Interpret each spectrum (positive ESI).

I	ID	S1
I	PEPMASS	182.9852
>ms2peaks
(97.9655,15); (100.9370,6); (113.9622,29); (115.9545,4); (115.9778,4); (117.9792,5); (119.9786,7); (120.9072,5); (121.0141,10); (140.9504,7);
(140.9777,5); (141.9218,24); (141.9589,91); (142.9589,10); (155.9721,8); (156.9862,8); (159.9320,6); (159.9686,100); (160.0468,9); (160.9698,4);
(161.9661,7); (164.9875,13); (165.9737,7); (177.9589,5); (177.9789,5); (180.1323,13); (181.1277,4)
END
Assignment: Reads as inorganic or metal-containing ion. tR 6.3 min.

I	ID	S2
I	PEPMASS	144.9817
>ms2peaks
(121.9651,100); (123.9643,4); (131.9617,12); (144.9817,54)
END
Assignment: Reads as inorganic or metal-containing ion. tR 6.4 min.

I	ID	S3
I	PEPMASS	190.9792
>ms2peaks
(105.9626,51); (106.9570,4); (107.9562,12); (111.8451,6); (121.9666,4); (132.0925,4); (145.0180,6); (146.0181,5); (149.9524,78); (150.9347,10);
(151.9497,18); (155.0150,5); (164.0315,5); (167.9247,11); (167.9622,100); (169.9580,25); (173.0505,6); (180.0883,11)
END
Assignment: Reads as inorganic or metal-containing ion. tR 6.3 min.

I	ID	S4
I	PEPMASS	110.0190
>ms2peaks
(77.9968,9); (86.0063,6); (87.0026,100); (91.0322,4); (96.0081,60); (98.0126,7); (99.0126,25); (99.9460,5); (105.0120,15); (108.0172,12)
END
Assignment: Likely magnesium adduct ion: MgC2H7O2Na+. tR 6.4 min.

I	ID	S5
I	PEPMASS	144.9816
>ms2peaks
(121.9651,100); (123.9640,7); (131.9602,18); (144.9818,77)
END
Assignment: Reads as inorganic or metal-containing ion. tR 6.3 min.

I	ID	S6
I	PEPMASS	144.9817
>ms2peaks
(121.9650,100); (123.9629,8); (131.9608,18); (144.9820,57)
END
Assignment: Reads as inorganic or metal-containing ion. tR 6.3 min.

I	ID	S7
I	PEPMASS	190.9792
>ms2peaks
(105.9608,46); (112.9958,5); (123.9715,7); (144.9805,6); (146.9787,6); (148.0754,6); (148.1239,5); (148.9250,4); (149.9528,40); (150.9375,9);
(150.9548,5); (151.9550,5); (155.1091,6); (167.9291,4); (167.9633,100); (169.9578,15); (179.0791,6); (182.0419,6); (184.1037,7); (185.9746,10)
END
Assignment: Reads as inorganic or metal-containing ion. tR 6.4 min.

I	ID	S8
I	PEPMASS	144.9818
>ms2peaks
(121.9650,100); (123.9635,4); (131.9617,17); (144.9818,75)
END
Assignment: Reads as inorganic or metal-containing ion. tR 6.3 min.

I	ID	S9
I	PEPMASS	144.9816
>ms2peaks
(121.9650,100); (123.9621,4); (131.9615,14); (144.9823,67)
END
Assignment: Reads as inorganic or metal-containing ion. tR 6.3 min.

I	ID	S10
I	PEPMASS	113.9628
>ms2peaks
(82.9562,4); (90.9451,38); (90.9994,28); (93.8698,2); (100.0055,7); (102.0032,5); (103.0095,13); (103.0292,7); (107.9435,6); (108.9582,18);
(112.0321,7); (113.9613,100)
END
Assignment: Reads as inorganic or metal-containing ion. This scan alone may not settle the call. tR 6.4 min.

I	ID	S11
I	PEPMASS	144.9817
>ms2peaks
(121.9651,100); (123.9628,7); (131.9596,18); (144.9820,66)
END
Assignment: Reads as inorganic or metal-containing ion. tR 6.3 min.

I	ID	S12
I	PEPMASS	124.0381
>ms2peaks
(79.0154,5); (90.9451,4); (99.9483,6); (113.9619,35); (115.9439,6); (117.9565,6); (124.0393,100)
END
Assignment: Reads as inorganic or metal-containing ion. tR 6.4 min.

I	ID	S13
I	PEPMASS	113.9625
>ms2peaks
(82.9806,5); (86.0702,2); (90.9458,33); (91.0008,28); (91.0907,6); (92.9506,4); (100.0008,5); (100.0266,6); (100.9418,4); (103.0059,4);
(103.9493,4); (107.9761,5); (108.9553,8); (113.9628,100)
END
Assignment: Reads as inorganic or metal-containing ion. tR 6.4 min.

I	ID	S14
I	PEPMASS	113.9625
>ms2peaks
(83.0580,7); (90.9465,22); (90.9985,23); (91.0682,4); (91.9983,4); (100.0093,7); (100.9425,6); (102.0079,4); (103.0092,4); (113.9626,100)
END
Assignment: Reads as inorganic or metal-containing ion. This scan alone may not settle the call. tR 6.3 min.

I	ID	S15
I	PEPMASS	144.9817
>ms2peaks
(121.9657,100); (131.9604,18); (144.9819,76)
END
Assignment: Reads as inorganic or metal-containing ion. tR 6.4 min.

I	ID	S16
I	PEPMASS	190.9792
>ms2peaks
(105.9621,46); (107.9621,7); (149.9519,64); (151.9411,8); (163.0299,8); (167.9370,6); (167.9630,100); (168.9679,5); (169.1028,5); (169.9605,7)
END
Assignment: Reads as inorganic or metal-containing ion. tR 6.3 min.

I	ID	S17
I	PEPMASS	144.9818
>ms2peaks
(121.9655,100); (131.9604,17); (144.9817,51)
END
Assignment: Reads as inorganic or metal-containing ion. tR 6.3 min.

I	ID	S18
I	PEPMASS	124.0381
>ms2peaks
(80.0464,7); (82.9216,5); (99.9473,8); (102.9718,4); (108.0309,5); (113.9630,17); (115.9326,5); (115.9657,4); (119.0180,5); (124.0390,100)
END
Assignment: Ion formula C6H6NO2+; adduct and structure open. This scan alone may not settle the call. tR 6.2 min.

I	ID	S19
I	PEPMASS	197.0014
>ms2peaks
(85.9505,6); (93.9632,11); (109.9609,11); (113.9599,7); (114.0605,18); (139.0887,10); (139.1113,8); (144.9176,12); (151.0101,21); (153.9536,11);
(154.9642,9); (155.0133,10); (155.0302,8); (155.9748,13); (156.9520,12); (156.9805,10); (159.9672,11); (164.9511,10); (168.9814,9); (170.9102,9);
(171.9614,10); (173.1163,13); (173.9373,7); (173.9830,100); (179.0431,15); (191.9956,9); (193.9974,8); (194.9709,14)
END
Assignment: Reads as inorganic or metal-containing ion. This scan alone may not settle the call. tR 6.3 min.

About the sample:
Mass spectrometer: maXis
Sample: run type: blank
Dataset: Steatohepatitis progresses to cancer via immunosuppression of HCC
Keywords: HCC, NAFLD, NASH
